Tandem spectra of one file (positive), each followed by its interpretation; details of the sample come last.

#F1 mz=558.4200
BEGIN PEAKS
{57.0339, 6} = C3H5O+;
{57.0704, 24} = C4H9+;
{59.0496, 77} = C3H7O+;
{71.0861, 41} = C5H11+;
{85.1013, 15} = C6H13+;
{87.0443, 10} = C4H7O2+;
{89.0597, 100} = C4H9O2+;
{103.0754, 8} = C5H11O2+;
{115.0891, 6};
{117.0911, 15} = C6H13O2+;
{133.0864, 40} = C6H13O3+;
{182.9947, 7}
END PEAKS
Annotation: Tentatively CCCCCCCCCOCCOCCOCCOCCOCCOCCOCCOCCOCCO or a related isomer (C27H56O10, [M+NH4]+). Class: Organooxygen compounds. Elutes at 5.9 min.
Chance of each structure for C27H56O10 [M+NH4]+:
0.12 CCCCCCCCCOCCOCCOCCOCCOCCOCCOCCOCCOCCO
0.88 none of these

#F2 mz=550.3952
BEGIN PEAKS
{81.0700, 8} = C6H9+;
{89.0599, 31} = C4H9O2+;
{93.0699, 100} = C7H9+;
{107.0856, 20} = C8H11+;
{121.1009, 13} = C9H13+;
{133.0859, 22} = C6H13O3+;
{149.1326, 98} = C11H17+;
{150.1359, 6};
{177.1124, 7} = C8H17O4+;
{327.2012, 7} = C14H31O8+
END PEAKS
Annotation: Tentative composition C28H56NO9+. Elutes at 6.0 min.
Chance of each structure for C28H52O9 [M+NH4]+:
0.07 CCCCCCCCCCCCCCC(CCCCC(=O)O)OC1OC(COC(C)=O)C(O)C(O)C1O
0.05 CCCCCCCCCCCC(CC(=O)OC(CCCCC)CC(=O)O)OC1OC(C)C(O)C(O)C1O
0.05 CCCCCCCCCC(CC(=O)O)OC(=O)CC(CCCCCCC)OC1OC(C)C(O)C(O)C1O
0.05 CCCCCCCCCCCCC(CCCCCCC(=O)O)OC1OC(COC(C)=O)C(O)C(O)C1O
0.78 none of these

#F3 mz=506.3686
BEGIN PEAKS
{81.0700, 9} = C6H9+;
{89.0596, 25} = C4H9O2+;
{93.0699, 97} = C7H9+;
{94.0732, 4};
{107.0855, 21} = C8H11+;
{121.1010, 16} = C9H13+;
{133.0863, 18} = C6H13O3+;
{149.1325, 100} = C11H17+;
{283.1754, 12} = C12H27O7+;
{341.2170, 4} = C15H33O8+ (C11H19N lost)
END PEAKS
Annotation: Tentative composition C26H52NO8+. Elutes at 6.0 min.

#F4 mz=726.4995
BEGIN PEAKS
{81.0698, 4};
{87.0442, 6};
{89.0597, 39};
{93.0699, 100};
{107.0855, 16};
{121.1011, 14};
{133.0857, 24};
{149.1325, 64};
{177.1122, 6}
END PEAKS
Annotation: Candidate ion formulas, none certain: C36H72NO13+ (score 0.66, explains 81%). Top candidate: [M+NH4]+ of C36H68O13. Under C36H72NO13+: assigned ions: 177.1122 C8H17O4+, 149.1325 C11H17+, 133.0857 C6H13O3+, 121.1011 C9H13+, 107.0855 C8H11+, 93.0699 C7H9+, 89.0597 C4H9O2+, 87.0442 C4H7O2+, 81.0698 C6H9+. Elutes at 6.0 min.

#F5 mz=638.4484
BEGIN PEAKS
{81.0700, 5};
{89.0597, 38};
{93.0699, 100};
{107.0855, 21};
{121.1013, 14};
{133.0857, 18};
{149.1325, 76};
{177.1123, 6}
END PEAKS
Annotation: Low-mass fragments fit 149.1325 C11H17+, 133.0857 C6H13O3+, 121.1013 C9H13+, 107.0855 C8H11+, 93.0699 C7H9+, 89.0597 C4H9O2+, 81.0700 C6H9+. Often a marker: 133.0857 (polyethylene glycol unit), 89.0597 (polyethylene glycol unit); isomers are possible. Candidate ion formulas, none certain: C32H64NO11+ (score 0.39, explains 93%). Elutes at 6.0 min.

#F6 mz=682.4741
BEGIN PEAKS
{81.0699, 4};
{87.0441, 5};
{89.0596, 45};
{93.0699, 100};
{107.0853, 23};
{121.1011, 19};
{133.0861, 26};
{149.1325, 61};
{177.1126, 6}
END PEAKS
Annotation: Candidate ion formulas, none certain: C34H68NO12+ (score 0.62, explains 76%). Top candidate: [M+NH4]+ of C34H64O12. Under C34H68NO12+: assigned ions: 177.1126 C8H17O4+, 149.1325 C11H17+, 133.0861 C6H13O3+, 121.1011 C9H13+, 107.0853 C8H11+, 93.0699 C7H9+, 89.0596 C4H9O2+, 87.0441 C4H7O2+, 81.0699 C6H9+. Elutes at 6.0 min.

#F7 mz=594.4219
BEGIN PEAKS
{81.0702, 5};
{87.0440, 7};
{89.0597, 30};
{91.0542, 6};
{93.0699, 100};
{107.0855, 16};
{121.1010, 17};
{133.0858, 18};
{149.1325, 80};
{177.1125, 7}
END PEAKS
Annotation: Candidate ion formulas, none certain: C30H60NO10+ (score 0.57, explains 88%). Under C30H60NO10+: assigned ions: 177.1125 C8H17O4+, 149.1325 C11H17+, 133.0858 C6H13O3+, 121.1010 C9H13+, 107.0855 C8H11+, 93.0699 C7H9+, 91.0542 C7H7+, 89.0597 C4H9O2+, 87.0440 C4H7O2+, 81.0702 C6H9+. Elutes at 6.0 min.

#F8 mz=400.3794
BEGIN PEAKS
{81.9778, 5};
{85.9538, 5};
{89.0599, 5};
{283.2631, 29} = C18H35O2+ (C6H15NO lost);
{296.2950, 11} = C19H38NO+ (C5H12O2 lost);
{311.2941, 100} = C20H39O2+ (C4H11NO lost);
{312.2968, 6};
{341.3880, 6};
{378.8620, 5};
{400.3821, 32} = C24H50NO3+ precursor
END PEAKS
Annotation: Tentative composition C24H50NO3+. Elutes at 6.0 min.
Chance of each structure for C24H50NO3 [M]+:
0.27 2-hydroxyethyl-dimethyl-(2-octadecanoyloxyethyl)azanium, CCCCCCCCCCCCCCCCCC(=O)OCC[N+](C)(C)CCO
0.73 none of these

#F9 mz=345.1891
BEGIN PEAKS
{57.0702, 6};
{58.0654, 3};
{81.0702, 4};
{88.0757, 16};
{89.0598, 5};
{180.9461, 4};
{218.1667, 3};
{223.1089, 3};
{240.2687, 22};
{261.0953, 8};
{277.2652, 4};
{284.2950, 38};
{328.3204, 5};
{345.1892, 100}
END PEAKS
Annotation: Low-mass fragments fit 89.0598 C4H9O2+, 88.0757 C4H10NO+, 81.0702 C6H9+, 58.0654 C3H8N+, 57.0702 C4H9+. Elutes at 6.1 min.

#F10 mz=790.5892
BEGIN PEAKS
{57.0339, 8} = C3H5O+;
{59.0496, 100} = C3H7O+;
{117.0910, 37} = C6H13O2+;
{175.1328, 14} = C9H19O3+
END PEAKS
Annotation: Likely CC(O)COC(C)COC(C)COC(C)COC(C)COC(C)COC(C)COC(C)COC(C)COC(C)COC(C)COC(C)COC(C)CO (C39H80O14, [M+NH4]+). Elutes at 6.1 min.
Chance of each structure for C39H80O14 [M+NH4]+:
0.77 CC(O)COC(C)COC(C)COC(C)COC(C)COC(C)COC(C)COC(C)COC(C)COC(C)COC(C)COC(C)COC(C)CO
0.23 none of these

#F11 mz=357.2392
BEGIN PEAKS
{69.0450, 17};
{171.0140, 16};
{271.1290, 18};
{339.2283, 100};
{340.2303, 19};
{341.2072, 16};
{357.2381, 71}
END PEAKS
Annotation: Losses from the precursor: H2O to 339.2283. Candidate ion formulas, none certain: C18H33N2O5+ (score 0.72, explains 57%); C19H29N6O+ (score 0.09, explains 46%). Top candidate: [M+H]+ of C18H32N2O5. Under C18H33N2O5+: peaks explained: 341.2072 C17H29N2O5+, 339.2283 C18H31N2O4+, 271.1290 C12H19N2O5+, 69.0450 C3H5N2+. Elutes at 6.1 min.

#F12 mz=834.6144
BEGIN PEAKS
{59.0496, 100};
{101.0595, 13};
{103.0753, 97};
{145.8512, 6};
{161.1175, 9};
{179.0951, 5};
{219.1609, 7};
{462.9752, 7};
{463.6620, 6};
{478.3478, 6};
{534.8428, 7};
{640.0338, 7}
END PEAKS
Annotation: Low-mass fragments fit 161.1175 C8H17O3+, 103.0753 C5H11O2+, 101.0595 C5H9O2+, 59.0496 C3H7O+. Elutes at 6.1 min.

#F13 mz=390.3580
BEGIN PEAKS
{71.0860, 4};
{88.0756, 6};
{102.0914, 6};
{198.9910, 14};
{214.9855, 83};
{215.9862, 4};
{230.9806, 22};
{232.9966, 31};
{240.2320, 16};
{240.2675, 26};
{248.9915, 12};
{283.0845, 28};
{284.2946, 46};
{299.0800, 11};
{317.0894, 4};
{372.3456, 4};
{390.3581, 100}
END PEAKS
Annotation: Composition C22H48NO4+; not identified further. A better scan would help confirm this. Some main peaks are unassigned, so the spectrum may be mixed. Elutes at 6.1 min.

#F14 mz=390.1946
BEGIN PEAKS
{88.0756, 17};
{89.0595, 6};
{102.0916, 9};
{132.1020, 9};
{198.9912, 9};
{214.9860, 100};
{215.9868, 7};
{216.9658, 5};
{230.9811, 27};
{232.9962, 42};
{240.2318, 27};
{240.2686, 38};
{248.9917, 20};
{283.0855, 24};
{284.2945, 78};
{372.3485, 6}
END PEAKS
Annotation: Low-mass fragments fit 132.1020 C6H14NO2+, 102.0916 C5H12NO+, 89.0595 C4H9O2+, 88.0756 C4H10NO+. Elutes at 6.1 min.

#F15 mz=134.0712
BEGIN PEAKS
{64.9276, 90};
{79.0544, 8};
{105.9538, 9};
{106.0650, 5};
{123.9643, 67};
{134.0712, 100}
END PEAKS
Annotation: Composition C7H8N3+; not identified further. Some main peaks are unassigned, so the spectrum may be mixed. Elutes at 6.2 min.

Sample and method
Instrument: Q Exactive
Preparation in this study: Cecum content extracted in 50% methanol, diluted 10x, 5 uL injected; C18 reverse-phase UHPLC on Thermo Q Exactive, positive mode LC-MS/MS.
Sample metadata: material: standard mix; method: C18 reverse phase, positive mode, Q Exactive; run type: standard
Title: CMI - SEED - Cecum Metabolomics
Keywords: rat, cecum, SEED, CMI
